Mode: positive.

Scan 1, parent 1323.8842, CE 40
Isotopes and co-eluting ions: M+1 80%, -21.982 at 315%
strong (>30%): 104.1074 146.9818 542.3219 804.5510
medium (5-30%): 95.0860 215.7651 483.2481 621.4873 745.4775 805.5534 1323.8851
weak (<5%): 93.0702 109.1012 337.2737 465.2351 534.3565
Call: By mass alone: 104.1074 C5H14NO+, 95.0860 C7H11+. Observed at 548 s.

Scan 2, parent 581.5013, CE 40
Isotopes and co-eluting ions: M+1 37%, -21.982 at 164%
strong (>30%): 302.2452 [C18H33NNaO+]
medium (5-30%): 214.9792
weak (<5%): 300.9556 303.2484
Call: Best ion formula, uncertain: C36H66N2NaO2+. Estimated probability 0.89. Observed at 551 s.

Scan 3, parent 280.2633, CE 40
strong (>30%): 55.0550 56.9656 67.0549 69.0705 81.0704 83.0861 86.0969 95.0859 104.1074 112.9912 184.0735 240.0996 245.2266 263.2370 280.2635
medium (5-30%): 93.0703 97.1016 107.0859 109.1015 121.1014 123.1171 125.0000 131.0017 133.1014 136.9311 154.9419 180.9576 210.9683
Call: Mass differences fit NH3 to 263.2370, H2O + NH3 to 245.2266. By mass alone: 123.1171 C9H15+, 121.1014 C9H13+, 109.1015 C8H13+, 107.0859 C8H11+, 104.1074 C5H14NO+, 97.1016 C7H13+, 95.0859 C7H11+, 93.0703 C7H9+, 86.0969 C5H12N+, 83.0861 C6H11+, 81.0704 C6H9+, 69.0705 C5H9+, 67.0549 C5H7+, 55.0550 C4H7+. The spectrum may be mixed. Observed at 548 s.

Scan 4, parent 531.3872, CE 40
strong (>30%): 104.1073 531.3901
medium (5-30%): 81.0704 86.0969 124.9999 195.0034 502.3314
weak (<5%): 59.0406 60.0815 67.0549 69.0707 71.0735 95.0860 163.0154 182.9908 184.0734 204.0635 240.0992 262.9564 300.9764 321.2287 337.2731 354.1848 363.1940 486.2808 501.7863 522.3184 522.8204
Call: By mass alone: 104.1073 C5H14NO+, 86.0969 C5H12N+, 81.0704 C6H9+, 60.0815 C3H10N+. Ranked ion formulas (unconfirmed): C23H56N4O7P+ (83% of fragment height). The spectrum may be mixed. Observed at 551 s.

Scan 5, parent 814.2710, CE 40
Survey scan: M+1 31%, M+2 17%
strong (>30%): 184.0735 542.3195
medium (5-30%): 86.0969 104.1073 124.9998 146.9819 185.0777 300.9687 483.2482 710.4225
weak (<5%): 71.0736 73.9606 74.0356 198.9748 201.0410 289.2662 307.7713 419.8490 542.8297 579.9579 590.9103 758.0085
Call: By mass alone: 104.1073 C5H14NO+, 86.0969 C5H12N+. Observed at 550 s.

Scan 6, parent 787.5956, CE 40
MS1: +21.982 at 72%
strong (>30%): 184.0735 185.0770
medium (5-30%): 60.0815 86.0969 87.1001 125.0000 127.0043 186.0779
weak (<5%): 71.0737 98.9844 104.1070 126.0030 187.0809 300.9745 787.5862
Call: By mass alone: 86.0969 C5H12N+, 60.0815 C3H10N+. Observed at 550 s.

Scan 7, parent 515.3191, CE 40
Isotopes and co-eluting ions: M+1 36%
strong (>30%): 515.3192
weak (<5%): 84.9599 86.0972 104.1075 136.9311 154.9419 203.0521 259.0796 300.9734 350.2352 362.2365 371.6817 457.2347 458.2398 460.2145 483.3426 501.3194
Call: By mass alone: 104.1075 C5H14NO+, 86.0972 C5H12N+. Observed at 549 s.

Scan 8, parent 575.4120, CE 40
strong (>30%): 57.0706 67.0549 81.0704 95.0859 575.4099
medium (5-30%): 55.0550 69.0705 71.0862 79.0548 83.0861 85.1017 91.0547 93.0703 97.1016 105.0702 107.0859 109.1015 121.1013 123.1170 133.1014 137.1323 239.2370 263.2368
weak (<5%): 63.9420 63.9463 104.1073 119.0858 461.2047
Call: By mass alone: 137.1323 C10H17+, 133.1014 C10H13+, 123.1170 C9H15+, 121.1013 C9H13+, 119.0858 C9H11+, 109.1015 C8H13+, 107.0859 C8H11+, 105.0702 C8H9+, 104.1073 C5H14NO+, 97.1016 C7H13+, 95.0859 C7H11+, 93.0703 C7H9+, 91.0547 C7H7+, 85.1017 C6H13+, 83.0861 C6H11+, 81.0704 C6H9+, 79.0548 C6H7+, 71.0862 C5H11+, 69.0705 C5H9+, 67.0549 C5H7+, 57.0706 C4H9+, 55.0550 C4H7+. Ranked ion formulas (unconfirmed): C38H55O4+ (100% of fragment height); C35H59O4S+ (100% of fragment height). The spectrum may be mixed. Observed at 551 s.

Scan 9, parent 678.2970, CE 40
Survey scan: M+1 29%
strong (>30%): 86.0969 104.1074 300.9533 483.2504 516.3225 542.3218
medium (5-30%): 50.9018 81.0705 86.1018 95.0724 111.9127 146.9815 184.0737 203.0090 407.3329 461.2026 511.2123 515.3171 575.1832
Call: By mass alone: 104.1074 C5H14NO+, 86.0969 C5H12N+, 81.0705 C6H9+. Observed at 548 s.

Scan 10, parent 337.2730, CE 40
strong (>30%): 67.0549 [C5H7+] 81.0705 [C6H9+] 337.2737 [C21H37O3+ (precursor)]
medium (5-30%): 55.0550 [C4H7+] 57.0342 [C3H5O+] 69.0705 [C5H9+] 79.0549 [C6H7+] 83.0861 [C6H11+] 84.9602 91.0547 [C7H7+] 93.0705 [C7H9+] 95.0860 [C7H11+] 107.0858 [C8H11+] 109.1016 [C8H13+] 310.2050
weak (<5%): 57.0705 [C4H9+] 64.9780 97.1019 [C7H13+] 105.0703 [C8H9+] 119.0860 [C9H11+] 121.1014 [C9H13+] 123.1169 [C9H15+] 133.1010 [C10H13+] 135.1168 [C10H15+] 147.1172 [C11H15+] 263.2378 [C18H31O+ loss of C3H6O2] 300.9664 323.2260
Call: Tentatively the lipid MG 18:2 (C21H38O4, [M+H-H2O]+). Estimated probability 0.70. Observed at 550 s.

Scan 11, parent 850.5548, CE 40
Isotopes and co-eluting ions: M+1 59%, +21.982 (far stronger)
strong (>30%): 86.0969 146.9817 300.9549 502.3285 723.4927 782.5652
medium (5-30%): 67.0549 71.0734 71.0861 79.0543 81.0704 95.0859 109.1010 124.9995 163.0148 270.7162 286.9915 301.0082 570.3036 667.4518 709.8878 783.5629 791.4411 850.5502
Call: By mass alone: 109.1010 C8H13+, 95.0859 C7H11+, 86.0969 C5H12N+, 81.0704 C6H9+, 79.0543 C6H7+, 71.0861 C5H11+, 67.0549 C5H7+. Observed at 549 s.

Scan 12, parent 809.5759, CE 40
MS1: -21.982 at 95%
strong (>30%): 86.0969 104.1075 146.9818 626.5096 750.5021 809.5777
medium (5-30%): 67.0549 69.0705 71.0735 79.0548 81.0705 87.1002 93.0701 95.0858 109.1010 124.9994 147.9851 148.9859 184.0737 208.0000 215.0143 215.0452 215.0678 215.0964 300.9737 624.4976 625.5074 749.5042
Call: Mass differences fit C3H9N to 750.5021. By mass alone: 109.1010 C8H13+, 104.1075 C5H14NO+, 95.0858 C7H11+, 93.0701 C7H9+, 86.0969 C5H12N+, 81.0705 C6H9+, 79.0548 C6H7+, 69.0705 C5H9+, 67.0549 C5H7+. Observed at 552 s.

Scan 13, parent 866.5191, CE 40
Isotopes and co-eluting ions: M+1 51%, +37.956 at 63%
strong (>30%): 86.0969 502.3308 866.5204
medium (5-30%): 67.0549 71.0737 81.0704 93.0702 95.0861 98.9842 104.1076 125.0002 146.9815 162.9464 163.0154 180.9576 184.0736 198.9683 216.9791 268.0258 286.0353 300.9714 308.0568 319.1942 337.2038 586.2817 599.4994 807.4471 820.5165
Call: Mass differences fit CH2O2 to 820.5165. By mass alone: 104.1076 C5H14NO+, 95.0861 C7H11+, 93.0702 C7H9+, 86.0969 C5H12N+, 81.0704 C6H9+, 67.0549 C5H7+. Observed at 551 s.

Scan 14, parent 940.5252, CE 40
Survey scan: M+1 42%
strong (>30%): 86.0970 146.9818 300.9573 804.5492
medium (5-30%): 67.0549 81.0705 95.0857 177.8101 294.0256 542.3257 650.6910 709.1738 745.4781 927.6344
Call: By mass alone: 95.0857 C7H11+, 86.0970 C5H12N+, 81.0705 C6H9+, 67.0549 C5H7+. Observed at 548 s.

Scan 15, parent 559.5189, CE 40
strong (>30%): 104.1073 [C5H14NO+] 263.2371 [C18H31O+]
medium (5-30%): 55.0550 [C4H7+] 67.0550 [C5H7+] 69.0705 [C5H9+] 81.0704 [C6H9+] 83.0860 [C6H11+] 86.0969 [C5H12N+] 93.0703 [C7H9+] 95.0860 [C7H11+] 97.1018 [C7H13+] 105.1107 107.0858 [C8H11+] 109.1014 [C8H13+] 121.1012 [C9H13+] 123.1169 [C9H15+] 135.1170 [C10H15+] 184.0728 245.2263 [C18H29+] 280.1479 280.2635 [C18H34NO+] 300.9562 320.1995 455.6892 500.2250 501.2230 507.2376 559.5158 [C36H67N2O2+ (precursor)]
Call: Tentatively the lipid FA 18:2 amide (C18H33NO, [2M+H]+). Another ion of the same compound would help confirm this. Estimated probability 0.51. The spectrum may be mixed. Observed at 551 s.

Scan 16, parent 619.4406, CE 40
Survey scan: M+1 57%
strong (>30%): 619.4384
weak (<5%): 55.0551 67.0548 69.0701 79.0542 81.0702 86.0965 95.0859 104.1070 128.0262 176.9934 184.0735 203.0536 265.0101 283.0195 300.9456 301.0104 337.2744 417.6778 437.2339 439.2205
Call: By mass alone: 104.1070 C5H14NO+, 95.0859 C7H11+, 86.0965 C5H12N+, 81.0702 C6H9+, 79.0542 C6H7+, 69.0701 C5H9+, 67.0548 C5H7+, 55.0551 C4H7+. Observed at 551 s.

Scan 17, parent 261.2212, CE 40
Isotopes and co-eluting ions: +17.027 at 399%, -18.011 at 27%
strong (>30%): 98.0968 261.2211 [C18H29O+ (precursor)]
medium (5-30%): 67.0549 [C5H7+] 69.0704 [C5H9+] 79.0548 [C6H7+] 81.0704 [C6H9+] 91.0544 [C7H7+] 93.0703 [C7H9+] 95.0859 [C7H11+] 105.0701 [C8H9+] 107.0858 [C8H11+] 109.1013 [C8H13+] 119.0854 [C9H11+] 121.1013 [C9H13+] 131.0855 [C10H11+] 133.1015 [C10H13+] 135.1168 [C10H15+] 149.1325 [C11H17+] 161.1326 [C12H17+] 163.1483 [C12H19+ loss of C6H10O] 173.1320 [C13H17+ loss of C5H12O] 243.2110 [C18H27+ loss of H2O]
weak (<5%): 55.0548 [C4H7+] 83.0858 [C6H11+] 114.0912 145.1008 [C11H13+] 147.1171 [C11H15+] 159.1169 [C12H15+]
Call: Composition C18H29O+; not identified further. Likely class: Fatty Acyls. Estimated probability 1.00. Observed at 549 s.

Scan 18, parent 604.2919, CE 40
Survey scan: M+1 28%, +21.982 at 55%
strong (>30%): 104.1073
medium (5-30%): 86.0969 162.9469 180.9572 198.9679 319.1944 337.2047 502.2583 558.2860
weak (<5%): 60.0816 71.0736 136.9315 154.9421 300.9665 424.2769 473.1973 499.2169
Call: Mass differences fit CH2O2 to 558.2860. By mass alone: 104.1073 C5H14NO+, 86.0969 C5H12N+. Observed at 548 s.

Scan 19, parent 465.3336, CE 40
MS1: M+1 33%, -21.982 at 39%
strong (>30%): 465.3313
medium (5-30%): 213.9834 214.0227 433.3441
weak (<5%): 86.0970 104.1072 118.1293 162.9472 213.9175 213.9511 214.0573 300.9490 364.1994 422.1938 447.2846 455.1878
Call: By mass alone: 104.1072 C5H14NO+, 86.0970 C5H12N+. Observed at 552 s.

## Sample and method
Organism or sample type: Triticum aestivum
Mass spectrometer: Thermo Q Exactive HF-X Orbitrap
Extract: 80% methanol
Material: grain
Method: positive polarity, C18
Strain: Zhengmai 7698
This injection: chromatography: Reversed phase; Thermo Hypersil GOLD C18 (100 x 2.1mm, 1.9um); cultivar: ZM7698
Project: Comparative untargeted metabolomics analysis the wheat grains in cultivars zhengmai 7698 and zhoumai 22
